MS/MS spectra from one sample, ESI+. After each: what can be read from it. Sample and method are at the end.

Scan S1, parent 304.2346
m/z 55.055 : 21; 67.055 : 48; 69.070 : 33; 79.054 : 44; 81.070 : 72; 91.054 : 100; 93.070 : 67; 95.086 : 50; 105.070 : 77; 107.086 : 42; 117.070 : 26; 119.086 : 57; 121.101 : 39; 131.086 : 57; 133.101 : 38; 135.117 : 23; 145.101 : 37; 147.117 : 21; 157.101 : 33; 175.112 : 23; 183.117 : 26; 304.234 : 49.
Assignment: Best ion formula, uncertain: C20H31O2+. What was isolated is the M+1 isotope of that ion. Confidence 0.83. Elutes at 272 s.

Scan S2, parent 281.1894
m/z 67.055 : 11 C5H7+; 69.070 : 10 C5H9+; 71.049 : 34 C4H7O+; 72.053 : 9; 81.070 : 13 C6H9+; 91.054 : 8 C7H7+; 95.086 : 11 C7H11+; 117.070 : 8 C9H9+; 129.070 : 8 C10H9+; 160.120 : 9; 162.100 : 11; 169.101 : 11 C13H13+; 177.127 : 17 C12H17O+; 178.131 : 33; 183.116 : 9 C14H15+ (C6H10O lost); 195.116 : 9 C15H15+ (C5H10O lost); 197.132 : 11 C15H17+ (C5H8O lost); 207.116 : 10 C16H15+ (C4H10O lost); 221.132 : 13 C17H17+ (C3H8O lost); 237.164 : 14 C18H21+ (C2H4O lost); 263.179 : 28 C20H23+ (H2O lost); 281.190 : 100 C20H25O+ precursor.
Assignment: Best ion formula, uncertain: C20H25O+. Confidence 0.83. Elutes at 268 s.

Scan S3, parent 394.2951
m/z 67.055 : 11 C5H7+; 69.070 : 8 C5H9+; 71.086 : 9 C5H11+; 81.070 : 19 C6H9+; 83.086 : 9 C6H11+; 85.065 : 8 C5H9O+; 91.054 : 10 C7H7+; 93.070 : 11 C7H9+; 95.049 : 18 C6H7O+; 95.086 : 11 C7H11+; 105.070 : 9 C8H9+; 107.086 : 8 C8H11+; 109.065 : 20 C7H9O+; 113.060 : 51 C6H9O2+; 117.070 : 9 C9H9+; 119.085 : 8 C9H11+; 131.086 : 11 C10H11+; 138.022 : 29; 156.032 : 100; 157.101 : 8 C12H13+; 317.211 : 8 C20H29O3+ (C3H11NO lost); 331.227 : 7 C21H31O3+ (C2H9NO lost).
Assignment: C23H40NO4+; most likely C23H36O4 as [M+NH4]+. No structure assigned. A better scan would help confirm this. Confidence 0.81. Elutes at 261 s.

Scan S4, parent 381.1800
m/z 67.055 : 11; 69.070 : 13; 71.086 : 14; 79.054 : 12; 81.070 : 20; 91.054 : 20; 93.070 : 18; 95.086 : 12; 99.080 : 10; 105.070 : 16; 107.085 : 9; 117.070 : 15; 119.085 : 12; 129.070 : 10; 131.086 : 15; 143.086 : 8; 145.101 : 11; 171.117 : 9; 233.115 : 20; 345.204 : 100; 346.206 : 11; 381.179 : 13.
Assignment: Mass differences fit HCl to 345.204. Low-mass fragments fit 171.117 C13H15+, 145.101 C11H13+, 143.086 C11H11+, 131.086 C10H11+, 129.070 C10H9+, 119.085 C9H11+, 117.070 C9H9+, 107.085 C8H11+, 105.070 C8H9+, 95.086 C7H11+, 93.070 C7H9+, 91.054 C7H7+, 81.070 C6H9+, 79.054 C6H7+, 71.086 C5H11+, 69.070 C5H9+, 67.055 C5H7+. Often a marker: 91.054 (benzyl or tropylium); isomers are possible. Elutes at 258 s.

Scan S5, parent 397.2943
m/z 67.055 : 5 C5H7+; 69.070 : 100 C5H9+; 71.086 : 4; 73.065 : 6 C4H9O+; 81.070 : 7 C6H9+; 91.054 : 4; 93.070 : 4; 95.086 : 6 C7H11+; 101.096 : 91 C6H13O+; 105.070 : 5 C8H9+; 107.085 : 4 C8H11+; 109.101 : 3; 131.085 : 4; 147.117 : 6 C11H15+; 149.096 : 5 C10H13O+; 165.127 : 4; 183.138 : 4 C11H19O2+; 232.076 : 8; 233.079 : 21; 234.083 : 5; 319.263 : 4; 347.260 : 12 C22H35O3+ (CH6O2 lost).
Assignment: C23H41O5+; most likely C23H40O5 as [M+H]+. No structure assigned. Confidence 0.78. Elutes at 257 s.

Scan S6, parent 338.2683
m/z 71.086 : 19 C5H11+; 79.054 : 10 C6H7+; 81.070 : 13 C6H9+; 93.070 : 14 C7H9+; 95.086 : 12 C7H11+; 97.065 : 19 C6H9O+; 99.080 : 23 C6H11O+; 107.085 : 9 C8H11+; 119.085 : 9 C9H11+; 121.101 : 10 C9H13+; 133.101 : 9 C10H13+; 135.080 : 13 C9H11O+; 137.096 : 8 C9H13O+; 149.096 : 27 C10H13O+; 151.111 : 9 C10H15O+; 159.117 : 11 C12H15+; 161.096 : 13 C11H13O+; 163.112 : 9 C11H15O+; 177.127 : 100 C12H17O+; 275.200 : 23 C18H27O2+ (C2H9NO lost); 305.211 : 36; 306.214 : 18.
Assignment: C20H36NO3+; most likely C20H32O3 as [M+NH4]+. No structure assigned. Confidence 0.85. Elutes at 259 s.

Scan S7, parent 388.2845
m/z 67.055 : 17 C5H7+; 69.070 : 24 C5H9+; 81.070 : 24 C6H9+; 89.060 : 100; 91.054 : 19 C7H7+; 93.070 : 27 C7H9+; 95.086 : 21 C7H11+; 109.101 : 30 C8H13+; 117.070 : 15 C9H9+; 119.086 : 21 C9H11+; 131.086 : 17 C10H11+; 133.086 : 28; 133.101 : 15 C10H13+; 137.097 : 15 C9H13O+; 143.086 : 13 C11H11+; 159.118 : 23 C12H15+; 163.076 : 19 C10H11O2+; 218.155 : 29 C14H20NO+; 240.176 : 17; 295.226 : 19 C18H31O3+ (C6H7N lost); 307.191 : 17; 337.083 : 14.
Assignment: Best ion formula, uncertain: C24H38NO3+. Confidence 0.57. Elutes at 271 s.

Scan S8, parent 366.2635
m/z 57.070 : 32 C4H9+; 67.055 : 36 C5H7+; 69.070 : 27 C5H9+; 79.054 : 47 C6H7+; 81.070 : 55 C6H9+; 85.065 : 30 C5H9O+; 91.054 : 53 C7H7+; 93.070 : 55 C7H9+; 95.086 : 33 C7H11+; 105.070 : 36 C8H9+; 107.086 : 41 C8H11+; 117.070 : 40 C9H9+; 119.086 : 60 C9H11+; 121.101 : 25 C9H13+; 129.070 : 23 C10H9+; 131.086 : 34 C10H11+; 133.101 : 34 C10H13+; 145.101 : 28 C11H13+; 147.081 : 23 C10H11O+; 305.247 : 24 C20H33O2+ (CH3NO2 lost); 347.258 : 100; 348.262 : 53.
Assignment: C21H36NO4+; most likely C21H32O4 as [M+NH4]+. No structure assigned. Confidence 0.96. Elutes at 270 s.

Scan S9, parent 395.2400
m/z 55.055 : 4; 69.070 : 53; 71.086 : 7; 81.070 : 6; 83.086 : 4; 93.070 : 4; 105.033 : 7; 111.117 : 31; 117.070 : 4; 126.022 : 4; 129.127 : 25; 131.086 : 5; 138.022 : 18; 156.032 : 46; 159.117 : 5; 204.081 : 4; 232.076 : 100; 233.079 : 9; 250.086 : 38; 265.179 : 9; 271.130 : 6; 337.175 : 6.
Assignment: Low-mass fragments fit 159.117 C12H15+, 111.117 C8H15+, 81.070 C6H9+, 71.086 C5H11+, 69.070 C5H9+. Elutes at 258 s.

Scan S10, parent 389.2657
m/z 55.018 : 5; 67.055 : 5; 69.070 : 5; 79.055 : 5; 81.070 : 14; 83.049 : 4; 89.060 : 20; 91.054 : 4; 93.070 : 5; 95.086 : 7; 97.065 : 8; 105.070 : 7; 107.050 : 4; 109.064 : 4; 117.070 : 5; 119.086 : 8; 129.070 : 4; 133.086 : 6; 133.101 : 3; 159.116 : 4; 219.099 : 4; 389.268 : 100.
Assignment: Low-mass fragments fit 159.116 C12H15+, 133.101 C10H13+, 129.070 C10H9+, 119.086 C9H11+, 117.070 C9H9+, 107.050 C7H7O+, 105.070 C8H9+, 95.086 C7H11+, 93.070 C7H9+, 91.054 C7H7+, 89.060 C4H9O2+, 81.070 C6H9+, 79.055 C6H7+, 69.070 C5H9+, 67.055 C5H7+, 55.018 C3H3O+. Often a marker: 91.054 (benzyl or tropylium), 89.060 (polyethylene glycol unit); isomers are possible. Formula candidates: C19H37N2O6+, score 0.12. Elutes at 275 s.

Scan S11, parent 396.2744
m/z 67.054 : 8 C5H7+; 69.070 : 100 C5H9+; 71.049 : 8 C4H7O+; 81.070 : 24 C6H9+; 93.070 : 8 C7H9+; 95.085 : 13 C7H11+; 101.096 : 94 C6H13O+; 105.070 : 12 C8H9+; 107.086 : 12 C8H11+; 121.101 : 12 C9H13+; 123.081 : 8 C8H11O+; 126.022 : 28; 128.018 : 13; 131.085 : 9 C10H11+; 135.117 : 10 C10H15+; 137.096 : 10 C9H13O+; 147.117 : 12 C11H15+; 165.128 : 9 C11H17O+; 183.138 : 12 C11H19O2+; 232.077 : 10; 319.263 : 11 C21H35O2+ (CH3NO3 lost); 347.258 : 21.
Assignment: C22H38NO5+; most likely C22H34O5 as [M+NH4]+. No structure assigned. Confidence 0.84. Elutes at 256 s.

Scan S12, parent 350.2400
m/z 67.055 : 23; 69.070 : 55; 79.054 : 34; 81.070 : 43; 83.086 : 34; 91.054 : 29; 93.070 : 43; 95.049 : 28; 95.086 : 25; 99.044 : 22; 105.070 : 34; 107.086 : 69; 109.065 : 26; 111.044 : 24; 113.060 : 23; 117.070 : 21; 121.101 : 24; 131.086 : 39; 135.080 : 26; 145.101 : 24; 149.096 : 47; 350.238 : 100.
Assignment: Best ion formula, uncertain: C21H33O4+. What was isolated is the M+1 isotope of that ion. Confidence 0.86. Elutes at 260 s.

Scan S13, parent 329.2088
m/z 67.055 : 17 C5H7+; 79.054 : 18 C6H7+; 81.070 : 38 C6H9+; 91.054 : 25 C7H7+; 93.070 : 24 C7H9+; 95.086 : 20 C7H11+; 105.070 : 24 C8H9+; 107.086 : 18 C8H11+; 109.065 : 14 C7H9O+; 117.070 : 30 C9H9+; 119.086 : 25 C9H11+; 121.101 : 18 C9H13+; 129.070 : 14 C10H9+; 131.086 : 37 C10H11+; 133.101 : 17 C10H13+; 145.101 : 20 C11H13+; 149.096 : 14 C10H13O+; 159.081 : 15 C11H11O+; 159.117 : 18 C12H15+; 161.096 : 12 C11H13O+; 173.133 : 19 C13H17+; 329.209 : 100 C19H30NaO3+ precursor.
Assignment: C19H30NaO3+; most likely C19H30O3 as [M+Na]+. No structure assigned. Confidence 0.71. Elutes at 276 s.
Candidates for C19H30O3 [M+Na]+, with the chance of each: CC12CC(O)C3C(CCC4CC(O)CCC43C)C1CCC2=O (0.11) | 3beta,7alpha-dihydroxy-5alpha-androstan-17-one, CC12CCC3C(C(O)CC4CC(O)CCC43C)C1CCC2=O (0.11) | other (0.78)

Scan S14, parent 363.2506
m/z 57.070 : 4 C4H9+; 62.982 : 12; 67.055 : 5 C5H7+; 69.070 : 5 C5H9+; 79.054 : 5 C6H7+; 81.070 : 9 C6H9+; 91.054 : 8 C7H7+; 93.070 : 7 C7H9+; 95.086 : 6 C7H11+; 105.070 : 9 C8H9+; 107.049 : 5 C7H7O+; 107.086 : 5 C8H11+; 117.070 : 6 C9H9+; 119.086 : 6 C9H11+; 131.086 : 7 C10H11+; 145.101 : 4 C11H13+; 209.115 : 6; 220.133 : 4; 290.149 : 6; 291.155 : 7; 345.205 : 31; 363.252 : 100 C22H35O4+ precursor.
Assignment: Composition C22H35O4+; not identified further. A better scan would help confirm this. Confidence 0.95. Elutes at 259 s.

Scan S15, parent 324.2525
m/z 67.055 : 33 C5H7+; 69.070 : 35 C5H9+; 71.050 : 69 C4H7O+; 79.055 : 34 C6H7+; 81.070 : 57 C6H9+; 93.070 : 60 C7H9+; 95.086 : 58 C7H11+; 105.070 : 32 C8H9+; 107.086 : 39 C8H11+; 109.101 : 37 C8H13+; 117.070 : 31 C9H9+; 119.086 : 38 C9H11+; 121.102 : 33 C9H13+; 133.102 : 40 C10H13+; 137.060 : 97 C8H9O2+; 147.117 : 40 C11H15+; 149.096 : 44 C10H13O+; 159.117 : 41 C12H15+; 161.096 : 57 C11H13O+; 177.127 : 100 C12H17O+; 193.123 : 36 C12H17O2+; 305.210 : 51.
Assignment: C19H34NO3+; most likely C19H30O3 as [M+NH4]+. No structure assigned. Confidence 0.72. Elutes at 269 s.

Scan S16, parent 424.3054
m/z 59.061 : 34; 67.055 : 35 C5H7+; 79.054 : 32 C6H7+; 81.070 : 42 C6H9+; 91.054 : 43 C7H7+; 93.070 : 36 C7H9+; 95.085 : 27 C7H11+; 101.071 : 100; 105.070 : 41 C8H9+; 107.086 : 26 C8H11+; 109.101 : 77 C8H13+; 117.070 : 39 C9H9+; 119.086 : 42 C9H11+; 131.086 : 46 C10H11+; 135.080 : 23 C9H11O+; 143.086 : 39 C11H11+; 145.101 : 41 C11H13+; 147.081 : 35 C10H11O+; 157.101 : 26 C12H13+; 169.101 : 30 C13H13+; 181.101 : 23 C14H13+; 185.133 : 23 C14H17+.
Assignment: C24H42NO5+; most likely C24H38O5 as [M+NH4]+. No structure assigned. Confidence 0.77. Elutes at 255 s.

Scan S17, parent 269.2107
m/z 55.018 : 14 C3H3O+; 55.055 : 10 C4H7+; 67.055 : 13 C5H7+; 69.070 : 7 C5H9+; 81.070 : 22 C6H9+; 85.101 : 9 C6H13+; 93.070 : 10 C7H9+; 95.086 : 16 C7H11+; 97.101 : 11 C7H13+; 107.086 : 10 C8H11+; 109.101 : 13 C8H13+; 113.096 : 9 C7H13O+; 121.101 : 14 C9H13+; 123.117 : 9 C9H15+; 125.096 : 43 C8H13O+; 135.117 : 10 C10H15+; 141.127 : 22 C9H17O+; 155.107 : 100 C9H15O2+; 205.195 : 8 C15H25+ (CH2O2 + H2O lost); 223.206 : 17 C15H27O+ (CH2O2 lost); 233.190 : 7 C16H25O+ (2 H2O lost); 251.200 : 20 C16H27O2+ (H2O lost).
Assignment: Tentatively the lipid FA 16:2;O (C16H28O3, [M+H]+). Confidence 0.55. Elutes at 255 s.

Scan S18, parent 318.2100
m/z 55.055 : 61 C4H7+; 67.055 : 48 C5H7+; 69.070 : 39 C5H9+; 79.054 : 46 C6H7+; 81.070 : 53 C6H9+; 83.086 : 100 C6H11+; 91.054 : 59 C7H7+; 93.070 : 71 C7H9+; 95.086 : 86 C7H11+; 105.070 : 58 C8H9+; 107.086 : 66 C8H11+; 117.070 : 46 C9H9+; 119.086 : 43 C9H11+; 121.101 : 41 C9H13+; 129.070 : 53 C10H9+; 131.086 : 77 C10H11+; 133.101 : 37 C10H13+; 145.101 : 47 C11H13+; 149.096 : 45 C10H13O+; 169.101 : 38; 171.117 : 79; 189.127 : 42.
Assignment: Best ion formula, uncertain: C12H32NO8+. Another ion of the same compound would help confirm this. Confidence 0.70. Elutes at 259 s.

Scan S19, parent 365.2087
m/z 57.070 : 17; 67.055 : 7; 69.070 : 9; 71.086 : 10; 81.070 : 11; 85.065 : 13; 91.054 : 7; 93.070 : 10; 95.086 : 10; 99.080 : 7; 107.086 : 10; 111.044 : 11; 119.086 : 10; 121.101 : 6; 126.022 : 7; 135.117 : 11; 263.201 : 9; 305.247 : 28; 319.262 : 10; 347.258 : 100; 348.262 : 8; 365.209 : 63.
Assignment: Best ion formula, uncertain: C19H34KO4+. Another ion of the same compound would help confirm this. Elutes at 271 s.

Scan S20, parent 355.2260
m/z 59.061 : 5; 67.055 : 5 C5H7+; 79.054 : 6 C6H7+; 81.070 : 10 C6H9+; 85.028 : 5 C4H5O2+; 91.054 : 5 C7H7+; 93.070 : 6 C7H9+; 95.086 : 9 C7H11+; 105.070 : 6 C8H9+; 109.101 : 5 C8H13+; 111.044 : 8 C6H7O2+; 115.039 : 26 C5H7O3+; 119.086 : 5 C9H11+; 131.085 : 5 C10H11+; 133.101 : 5 C10H13+; 137.060 : 19 C8H9O2+; 161.132 : 5 C12H17+; 169.101 : 6 C13H13+; 215.107 : 9 C14H15O2+; 305.213 : 16; 308.899 : 6; 355.224 : 100 C23H31O3+ precursor.
Assignment: Best ion formula, uncertain: C23H31O3+. Confidence 0.68. Elutes at 268 s.

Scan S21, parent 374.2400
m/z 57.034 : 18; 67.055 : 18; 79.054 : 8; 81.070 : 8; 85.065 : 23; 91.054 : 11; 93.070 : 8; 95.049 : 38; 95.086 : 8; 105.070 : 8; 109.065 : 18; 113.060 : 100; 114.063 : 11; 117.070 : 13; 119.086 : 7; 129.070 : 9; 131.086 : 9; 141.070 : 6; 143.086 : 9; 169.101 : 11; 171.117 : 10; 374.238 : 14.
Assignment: Low-mass fragments fit 171.117 C13H15+, 169.101 C13H13+, 143.086 C11H11+, 141.070 C11H9+, 131.086 C10H11+, 129.070 C10H9+, 119.086 C9H11+, 117.070 C9H9+, 105.070 C8H9+, 95.086 C7H11+, 93.070 C7H9+, 91.054 C7H7+, 81.070 C6H9+, 79.054 C6H7+, 67.055 C5H7+, 57.034 C3H5O+. Elutes at 264 s.

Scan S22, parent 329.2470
m/z 67.055 : 30 C5H7+; 79.054 : 21 C6H7+; 81.070 : 36 C6H9+; 91.054 : 40 C7H7+; 93.070 : 29 C7H9+; 95.085 : 27 C7H11+; 105.070 : 28 C8H9+; 107.086 : 18 C8H11+; 109.101 : 21 C8H13+; 117.070 : 44 C9H9+; 119.086 : 26 C9H11+; 121.101 : 22 C9H13+; 129.070 : 16 C10H9+; 131.086 : 59 C10H11+; 133.101 : 23 C10H13+; 135.117 : 17 C10H15+; 143.085 : 16 C11H11+; 145.101 : 30 C11H13+; 159.117 : 32 C12H15+; 171.117 : 15 C13H15+; 173.132 : 28 C13H17+; 329.247 : 100 C22H33O2+ precursor.
Assignment: Likely the lipid FA 22:5;O (C22H34O3, [M+H-H2O]+). Confidence 0.84. Elutes at 274 s.

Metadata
Source given for the study: environmental samples
Instrument: Q Exactive
Preparation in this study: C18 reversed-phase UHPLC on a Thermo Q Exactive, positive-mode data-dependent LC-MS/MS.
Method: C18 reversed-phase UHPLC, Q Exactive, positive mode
Project: EMP 500 Metabolomics
